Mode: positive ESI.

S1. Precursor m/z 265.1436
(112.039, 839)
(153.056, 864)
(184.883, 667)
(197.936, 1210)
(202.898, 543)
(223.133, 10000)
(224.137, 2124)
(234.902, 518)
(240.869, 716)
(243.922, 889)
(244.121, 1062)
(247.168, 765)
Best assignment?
Ion formula probably C15H21O4+. Eluted at 258 s.
Peak formulas, by exact mass: 223.133 C13H19O3+; 153.056 C8H9O3+

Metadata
Organism: Homo sapiens
Instrument: maXis
Study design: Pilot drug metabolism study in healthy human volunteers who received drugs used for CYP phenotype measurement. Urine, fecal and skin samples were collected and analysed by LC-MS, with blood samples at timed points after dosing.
Title: DrugMetabolism
